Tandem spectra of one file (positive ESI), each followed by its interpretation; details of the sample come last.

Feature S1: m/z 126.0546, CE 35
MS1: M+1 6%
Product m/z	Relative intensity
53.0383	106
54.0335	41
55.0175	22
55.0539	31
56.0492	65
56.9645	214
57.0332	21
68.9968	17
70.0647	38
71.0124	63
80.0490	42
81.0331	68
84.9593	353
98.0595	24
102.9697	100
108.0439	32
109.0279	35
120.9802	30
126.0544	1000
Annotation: Likely formula C6H7NO2 ([M+H]+, ion C6H8NO2+). It comes off at 11.9 min.

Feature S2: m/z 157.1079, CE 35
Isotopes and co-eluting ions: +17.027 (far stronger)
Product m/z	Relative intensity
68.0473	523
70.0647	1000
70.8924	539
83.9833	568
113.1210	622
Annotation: Ion formula probably C6H13N4O+. Some main peaks are unassigned, so the spectrum may be mixed. It comes off at 12.0 min.

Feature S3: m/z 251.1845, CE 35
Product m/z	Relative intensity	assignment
59.0488	1000	C3H7O+ (loss of C9H20O4)
93.1007	131
98.9837	490
197.7938	131
242.0552	113
Annotation: Ion formula probably C12H27O5+. It comes off at 12.0 min.
Possible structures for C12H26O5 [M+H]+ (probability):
  Tetrapropylene glycol, CC(O)COC(C)COC(C)COC(C)CO: 0.40
  something else: 0.60

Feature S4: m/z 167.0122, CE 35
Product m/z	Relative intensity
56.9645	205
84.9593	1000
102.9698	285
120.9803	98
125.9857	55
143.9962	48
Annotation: Probably not a sample metabolite as such: calcium adduct ion, CaC5H7N2O2+. It comes off at 12.0 min.

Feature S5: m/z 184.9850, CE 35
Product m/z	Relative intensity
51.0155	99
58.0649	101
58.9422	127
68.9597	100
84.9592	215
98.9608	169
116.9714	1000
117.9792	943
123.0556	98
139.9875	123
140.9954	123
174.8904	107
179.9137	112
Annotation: Reads as inorganic or metal-containing ion. It comes off at 12.0 min.

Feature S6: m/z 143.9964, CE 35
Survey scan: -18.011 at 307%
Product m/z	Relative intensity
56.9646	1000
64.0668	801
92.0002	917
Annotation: Reads as inorganic or metal-containing ion. This scan alone may not settle the call. It comes off at 12.0 min.

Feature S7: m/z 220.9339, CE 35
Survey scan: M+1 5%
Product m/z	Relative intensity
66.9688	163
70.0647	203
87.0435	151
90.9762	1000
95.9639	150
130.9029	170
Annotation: Reads as inorganic or metal-containing ion. It comes off at 11.9 min.

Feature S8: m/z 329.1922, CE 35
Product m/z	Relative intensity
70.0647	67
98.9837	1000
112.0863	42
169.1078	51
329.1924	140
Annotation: Formula: undetermined. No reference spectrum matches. The spectrum may be mixed. It comes off at 11.9 min.

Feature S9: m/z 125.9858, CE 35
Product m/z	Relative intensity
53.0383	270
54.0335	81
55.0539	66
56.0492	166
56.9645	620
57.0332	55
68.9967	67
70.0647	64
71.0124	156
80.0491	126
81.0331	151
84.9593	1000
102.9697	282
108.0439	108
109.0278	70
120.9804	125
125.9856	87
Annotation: Probably not a sample metabolite as such: calcium adduct ion, CaC3H4NO2+. The spectrum may be mixed. It comes off at 12.0 min.

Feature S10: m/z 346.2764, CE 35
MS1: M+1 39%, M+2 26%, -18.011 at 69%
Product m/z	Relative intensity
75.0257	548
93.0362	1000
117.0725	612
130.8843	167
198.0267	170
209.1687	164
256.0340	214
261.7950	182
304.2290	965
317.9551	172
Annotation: Precursor loses C3H6 to 304.2290. Tentative formulas, best first: C19H40NO2S+ 0.14. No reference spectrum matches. It comes off at 11.9 min.

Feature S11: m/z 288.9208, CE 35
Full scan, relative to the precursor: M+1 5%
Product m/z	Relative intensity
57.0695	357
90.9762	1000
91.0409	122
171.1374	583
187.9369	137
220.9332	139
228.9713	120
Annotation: Formula: undetermined. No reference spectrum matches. It comes off at 12.0 min.

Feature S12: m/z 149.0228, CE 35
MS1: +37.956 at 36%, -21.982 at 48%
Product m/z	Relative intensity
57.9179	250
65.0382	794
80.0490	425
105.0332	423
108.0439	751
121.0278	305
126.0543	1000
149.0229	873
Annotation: Ion formula C8H5O3+; adduct and structure open. Some main peaks are unassigned, so the spectrum may be mixed. It comes off at 12.0 min.

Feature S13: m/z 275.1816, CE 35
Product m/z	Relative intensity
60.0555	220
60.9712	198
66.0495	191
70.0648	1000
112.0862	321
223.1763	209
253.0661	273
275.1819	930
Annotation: Formula: undetermined. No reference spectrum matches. It comes off at 12.0 min.

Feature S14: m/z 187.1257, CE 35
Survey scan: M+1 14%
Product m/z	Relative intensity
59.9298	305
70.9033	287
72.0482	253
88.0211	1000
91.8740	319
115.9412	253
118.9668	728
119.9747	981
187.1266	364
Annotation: Ion formula C9H19N2S+; adduct and structure open. This scan alone may not settle the call. Some main peaks are unassigned, so the spectrum may be mixed. It comes off at 12.0 min.

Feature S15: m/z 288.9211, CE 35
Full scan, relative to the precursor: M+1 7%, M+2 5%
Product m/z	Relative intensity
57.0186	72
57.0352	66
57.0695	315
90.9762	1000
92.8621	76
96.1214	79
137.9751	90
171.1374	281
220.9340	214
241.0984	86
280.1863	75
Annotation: Formula: undetermined. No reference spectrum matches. It comes off at 12.0 min.

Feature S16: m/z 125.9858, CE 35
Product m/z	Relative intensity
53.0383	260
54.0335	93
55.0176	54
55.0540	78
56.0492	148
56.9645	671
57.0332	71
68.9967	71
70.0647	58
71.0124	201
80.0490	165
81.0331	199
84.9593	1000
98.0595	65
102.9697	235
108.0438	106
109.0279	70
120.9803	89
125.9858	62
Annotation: Probably not a sample metabolite as such: calcium adduct ion, CaC3H4NO2+. The spectrum may be mixed. It comes off at 11.9 min.

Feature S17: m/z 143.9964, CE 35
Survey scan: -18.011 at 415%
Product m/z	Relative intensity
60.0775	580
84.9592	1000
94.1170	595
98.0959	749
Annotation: Reads as inorganic or metal-containing ion. This scan alone may not settle the call. It comes off at 12.0 min.

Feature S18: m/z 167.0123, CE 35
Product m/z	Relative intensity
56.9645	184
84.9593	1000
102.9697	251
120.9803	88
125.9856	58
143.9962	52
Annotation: Reads as inorganic or metal-containing ion. It comes off at 11.9 min.

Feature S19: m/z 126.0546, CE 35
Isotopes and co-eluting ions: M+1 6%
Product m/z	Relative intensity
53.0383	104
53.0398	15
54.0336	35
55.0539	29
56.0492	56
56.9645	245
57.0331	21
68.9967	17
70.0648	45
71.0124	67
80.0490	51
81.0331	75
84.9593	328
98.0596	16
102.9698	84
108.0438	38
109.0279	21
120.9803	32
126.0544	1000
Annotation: Likely formula C6H7NO2 ([M+H]+, ion C6H8NO2+). It comes off at 12.0 min.

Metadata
Organism or sample type: Homo sapiens
Mass spectrometer: Obitrap ID-X Tribrid
This injection: method: HILIC, positive ESI, metabolomics; clinical group: deceased body donor; material: tibial bone; decomposition stage: Skeletonised; time: 834 days post-mortem
Dataset: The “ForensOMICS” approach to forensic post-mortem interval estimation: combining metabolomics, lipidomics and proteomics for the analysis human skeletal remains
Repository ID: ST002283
